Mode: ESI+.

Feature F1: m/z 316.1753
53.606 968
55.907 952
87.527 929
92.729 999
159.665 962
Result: Tentative composition C15H26NO6+. A better scan would help confirm this. Some main peaks are unassigned, so the spectrum may be mixed. The spectrum may be mixed. Eluted at 7.4 min. CE 30.

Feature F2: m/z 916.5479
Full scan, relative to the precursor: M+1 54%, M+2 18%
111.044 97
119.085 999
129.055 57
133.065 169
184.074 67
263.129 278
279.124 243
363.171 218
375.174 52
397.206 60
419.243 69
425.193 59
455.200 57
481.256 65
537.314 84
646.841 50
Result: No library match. No confident formula. By mass alone: 119.085 C9H11+, 111.044 C6H7O2+. Eluted at 7.4 min. CE 30.

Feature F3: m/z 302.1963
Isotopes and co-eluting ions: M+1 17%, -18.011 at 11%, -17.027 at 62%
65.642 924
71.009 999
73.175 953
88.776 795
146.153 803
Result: Tentative composition C15H28NO5+. A better scan would help confirm this. Some main peaks are unassigned, so the spectrum may be mixed. Eluted at 7.5 min. CE 30.

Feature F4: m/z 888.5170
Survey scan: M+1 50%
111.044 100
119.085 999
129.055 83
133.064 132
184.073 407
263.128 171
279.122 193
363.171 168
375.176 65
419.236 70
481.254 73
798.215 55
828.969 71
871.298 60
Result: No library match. No confident formula. By mass alone: 133.064 C9H9O+, 129.055 C6H9O3+, 119.085 C9H11+, 111.044 C6H7O2+. Eluted at 7.4 min. CE 30.

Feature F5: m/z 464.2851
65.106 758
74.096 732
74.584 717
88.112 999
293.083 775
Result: Tentative composition C22H42NO9+. Another ion of the same compound would help confirm this. Some main peaks are unassigned, so the spectrum may be mixed. The spectrum may be mixed. Eluted at 7.4 min. CE 30.

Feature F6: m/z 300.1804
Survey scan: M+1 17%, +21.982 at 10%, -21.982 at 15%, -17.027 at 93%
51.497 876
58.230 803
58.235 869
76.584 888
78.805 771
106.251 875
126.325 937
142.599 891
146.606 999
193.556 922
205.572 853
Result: Tentative composition C15H26NO5+. A better scan would help confirm this. Some main peaks are unassigned, so the spectrum may be mixed. Eluted at 7.4 min. CE 30.

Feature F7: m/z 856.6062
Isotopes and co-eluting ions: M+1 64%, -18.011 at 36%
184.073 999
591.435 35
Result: Tentatively the lipid PS 41:3 (C47H86NO10P, [M+H]+). A better scan would help confirm this. Eluted at 7.5 min. CE 30.
Annotated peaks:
- 184.073 = C5H15NO4P+

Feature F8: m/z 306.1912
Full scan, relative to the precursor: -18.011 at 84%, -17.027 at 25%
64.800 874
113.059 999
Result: Tentative composition C14H28NO6+. A better scan would help confirm this. Eluted at 7.5 min. CE 30.
Annotated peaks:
- 113.059 = C6H9O2+

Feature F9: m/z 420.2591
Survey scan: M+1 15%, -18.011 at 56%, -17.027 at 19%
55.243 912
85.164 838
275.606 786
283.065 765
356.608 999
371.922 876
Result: Tentative composition C20H38NO8+. A better scan would help confirm this. Some main peaks are unassigned, so the spectrum may be mixed. Eluted at 7.4 min. CE 30.

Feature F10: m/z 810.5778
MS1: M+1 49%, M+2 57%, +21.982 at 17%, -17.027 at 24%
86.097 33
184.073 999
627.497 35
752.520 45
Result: Tentative composition C42H83NO11P+. The selected precursor is its M+2 isotope peak. Eluted at 7.4 min. CE 30.

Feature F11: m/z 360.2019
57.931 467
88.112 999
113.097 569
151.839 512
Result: Tentative composition C17H30NO7+. Another ion of the same compound would help confirm this. The spectrum may be mixed. Eluted at 7.4 min. CE 30.
Annotated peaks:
- 113.097 = C7H13O+
- 88.112 = C5H14N+

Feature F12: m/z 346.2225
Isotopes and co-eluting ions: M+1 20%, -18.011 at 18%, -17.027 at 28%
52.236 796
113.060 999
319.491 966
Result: Tentative composition C17H32NO6+. A better scan would help confirm this. Some main peaks are unassigned, so the spectrum may be mixed. Eluted at 7.4 min. CE 30.

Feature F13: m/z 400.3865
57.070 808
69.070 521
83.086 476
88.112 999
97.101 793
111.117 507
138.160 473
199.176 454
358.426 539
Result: Likely formula C25H50O3 ([M+H]+, ion C25H51O3+). The selected precursor is its M+1 isotope peak. The spectrum may be mixed. Eluted at 7.4 min. CE 30.

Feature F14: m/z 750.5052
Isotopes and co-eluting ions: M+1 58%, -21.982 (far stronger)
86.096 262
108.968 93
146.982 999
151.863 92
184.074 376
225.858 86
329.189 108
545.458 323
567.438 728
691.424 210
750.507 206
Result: Likely formula C40H74NO8P ([M+Na]+, ion C40H74NNaO8P+). Class: Glycerophospholipids. Eluted at 7.4 min. CE 30.
Annotated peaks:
- 750.507 = C40H74NNaO8P+ (precursor)
- 545.458 = C38H59NO+•
- 329.189 = C24H25O+
- 146.982 = C2H5NaO4P+
- 108.968 = CH2O4P+
- 86.096 = C5H12N+

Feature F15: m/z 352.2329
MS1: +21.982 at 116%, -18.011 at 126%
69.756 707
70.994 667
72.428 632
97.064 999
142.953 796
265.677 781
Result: The ion is C16H34NO7+. Another ion of the same compound would help confirm this. Some main peaks are unassigned, so the spectrum may be mixed. Eluted at 7.4 min. CE 30.

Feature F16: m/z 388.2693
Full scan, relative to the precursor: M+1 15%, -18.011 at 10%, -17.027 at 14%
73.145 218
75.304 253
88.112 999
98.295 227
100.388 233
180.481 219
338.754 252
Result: Tentative composition C20H38NO6+. A better scan would help confirm this. Some main peaks are unassigned, so the spectrum may be mixed. Eluted at 7.4 min. CE 30.

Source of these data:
Species: Caenorhabditis elegans
Mass spectrometer: Thermo Orbitrap ID-X Tribrid
Method: positive mode lipidomics, C18
Material: whole worms (day 1 adults)
Medium: NGM plates with OP50, 51 mM NaCl
Genotype: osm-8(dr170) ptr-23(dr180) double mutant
Time: day 1 adult
This injection: sample source: C.Elegans tissue
Study: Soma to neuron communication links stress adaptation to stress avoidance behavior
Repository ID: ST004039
